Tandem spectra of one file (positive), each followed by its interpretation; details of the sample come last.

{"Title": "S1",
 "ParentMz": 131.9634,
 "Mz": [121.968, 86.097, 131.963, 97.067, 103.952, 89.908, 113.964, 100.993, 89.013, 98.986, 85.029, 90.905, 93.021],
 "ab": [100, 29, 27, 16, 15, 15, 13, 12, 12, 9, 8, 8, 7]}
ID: Reads as inorganic or metal-containing ion. Retention 445 s.

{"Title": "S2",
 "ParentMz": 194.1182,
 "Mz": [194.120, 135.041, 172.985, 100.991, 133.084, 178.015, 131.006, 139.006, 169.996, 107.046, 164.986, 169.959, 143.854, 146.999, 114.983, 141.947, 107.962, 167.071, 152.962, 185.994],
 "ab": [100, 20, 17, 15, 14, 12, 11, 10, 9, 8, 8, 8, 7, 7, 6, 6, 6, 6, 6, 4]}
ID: Tentative composition C11H16NO2+. This scan alone may not settle the call. Retention 448 s.

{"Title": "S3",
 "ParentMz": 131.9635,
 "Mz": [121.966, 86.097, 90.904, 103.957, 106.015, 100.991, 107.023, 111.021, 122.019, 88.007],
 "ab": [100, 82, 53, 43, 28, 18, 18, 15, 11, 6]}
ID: Reads as inorganic or metal-containing ion. Retention 450 s.

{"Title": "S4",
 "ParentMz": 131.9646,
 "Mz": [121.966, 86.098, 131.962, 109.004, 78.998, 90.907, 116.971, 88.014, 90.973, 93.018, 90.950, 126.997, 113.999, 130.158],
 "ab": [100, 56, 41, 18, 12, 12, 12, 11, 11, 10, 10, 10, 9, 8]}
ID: Reads as inorganic or metal-containing ion. This scan alone may not settle the call. Retention 455 s.

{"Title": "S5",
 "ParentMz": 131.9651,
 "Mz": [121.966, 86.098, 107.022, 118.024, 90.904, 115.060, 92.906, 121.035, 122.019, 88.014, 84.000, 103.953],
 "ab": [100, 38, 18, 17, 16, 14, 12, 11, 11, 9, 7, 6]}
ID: Reads as inorganic or metal-containing ion. This scan alone may not settle the call. Retention 464 s.

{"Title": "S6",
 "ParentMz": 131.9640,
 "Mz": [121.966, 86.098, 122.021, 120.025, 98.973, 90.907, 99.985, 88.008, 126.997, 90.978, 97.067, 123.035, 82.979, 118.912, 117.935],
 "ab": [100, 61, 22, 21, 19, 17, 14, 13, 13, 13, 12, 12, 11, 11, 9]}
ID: Reads as inorganic or metal-containing ion. This scan alone may not settle the call. Retention 469 s.

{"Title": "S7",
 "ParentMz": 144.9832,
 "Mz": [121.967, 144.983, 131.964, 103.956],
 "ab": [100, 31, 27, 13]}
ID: Reads as inorganic or metal-containing ion. This scan alone may not settle the call. Retention 470 s.

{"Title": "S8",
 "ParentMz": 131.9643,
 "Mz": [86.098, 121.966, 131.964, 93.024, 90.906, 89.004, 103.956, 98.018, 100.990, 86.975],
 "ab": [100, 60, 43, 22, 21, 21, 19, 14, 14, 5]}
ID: Reads as inorganic or metal-containing ion. Retention 470 s.

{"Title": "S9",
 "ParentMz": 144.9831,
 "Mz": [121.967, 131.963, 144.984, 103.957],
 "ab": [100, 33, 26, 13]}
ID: Reads as inorganic or metal-containing ion. This scan alone may not settle the call. Retention 471 s.

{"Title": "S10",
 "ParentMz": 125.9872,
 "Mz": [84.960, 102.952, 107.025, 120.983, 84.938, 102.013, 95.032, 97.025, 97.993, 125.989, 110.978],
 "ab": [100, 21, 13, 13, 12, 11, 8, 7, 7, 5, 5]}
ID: Reads as inorganic or metal-containing ion. This scan alone may not settle the call. Retention 471 s.

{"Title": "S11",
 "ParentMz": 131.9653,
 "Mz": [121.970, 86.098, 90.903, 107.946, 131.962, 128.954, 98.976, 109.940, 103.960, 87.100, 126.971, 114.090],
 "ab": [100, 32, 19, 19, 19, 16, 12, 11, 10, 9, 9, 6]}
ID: Reads as inorganic or metal-containing ion. Retention 471 s.

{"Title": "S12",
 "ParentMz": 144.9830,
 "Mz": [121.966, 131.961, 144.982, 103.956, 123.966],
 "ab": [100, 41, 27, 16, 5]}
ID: Reads as inorganic or metal-containing ion. Retention 472 s.

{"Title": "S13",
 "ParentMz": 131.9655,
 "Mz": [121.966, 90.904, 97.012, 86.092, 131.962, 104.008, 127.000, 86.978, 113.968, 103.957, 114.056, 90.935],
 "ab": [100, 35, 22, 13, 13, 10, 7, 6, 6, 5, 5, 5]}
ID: Reads as inorganic or metal-containing ion. Retention 472 s.

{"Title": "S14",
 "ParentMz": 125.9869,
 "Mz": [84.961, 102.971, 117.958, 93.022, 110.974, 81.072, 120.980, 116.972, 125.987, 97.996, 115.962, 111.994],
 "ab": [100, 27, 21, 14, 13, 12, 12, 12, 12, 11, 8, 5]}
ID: Reads as calcium adduct ion (CaC3H4NO2+). Retention 473 s.

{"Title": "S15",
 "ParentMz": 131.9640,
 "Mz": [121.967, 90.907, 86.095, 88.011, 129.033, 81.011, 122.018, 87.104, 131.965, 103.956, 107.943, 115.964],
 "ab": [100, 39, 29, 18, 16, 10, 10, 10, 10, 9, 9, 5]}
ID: Reads as inorganic or metal-containing ion. Retention 474 s.

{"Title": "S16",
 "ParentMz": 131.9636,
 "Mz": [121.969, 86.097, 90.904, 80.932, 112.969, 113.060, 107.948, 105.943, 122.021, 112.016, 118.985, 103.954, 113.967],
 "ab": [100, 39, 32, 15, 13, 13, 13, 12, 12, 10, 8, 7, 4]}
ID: Reads as inorganic or metal-containing ion. This scan alone may not settle the call. Retention 475 s.

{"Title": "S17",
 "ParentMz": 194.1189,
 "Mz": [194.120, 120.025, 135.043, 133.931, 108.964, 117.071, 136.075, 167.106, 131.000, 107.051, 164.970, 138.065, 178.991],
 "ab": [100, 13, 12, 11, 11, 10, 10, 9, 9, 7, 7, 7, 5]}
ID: Tentative composition C11H16NO2+. This scan alone may not settle the call. Retention 480 s.

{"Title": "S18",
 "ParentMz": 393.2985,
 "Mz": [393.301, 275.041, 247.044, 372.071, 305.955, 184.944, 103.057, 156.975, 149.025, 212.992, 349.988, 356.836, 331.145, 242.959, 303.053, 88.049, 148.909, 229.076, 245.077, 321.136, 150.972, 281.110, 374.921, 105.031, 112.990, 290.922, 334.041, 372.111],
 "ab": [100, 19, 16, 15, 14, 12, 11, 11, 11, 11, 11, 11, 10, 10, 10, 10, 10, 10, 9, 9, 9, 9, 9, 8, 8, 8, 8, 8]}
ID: Tentative composition C22H42NaO4+. Another ion of the same compound would help confirm this. Some main peaks are unassigned, so the spectrum may be mixed. Retention 489 s.

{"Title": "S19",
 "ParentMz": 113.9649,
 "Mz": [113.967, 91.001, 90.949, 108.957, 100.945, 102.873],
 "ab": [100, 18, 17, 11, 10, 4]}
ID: Reads as inorganic or metal-containing ion. Retention 489 s.

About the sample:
MS platform: maXis 4G
Sample metadata: run type: blank
Project: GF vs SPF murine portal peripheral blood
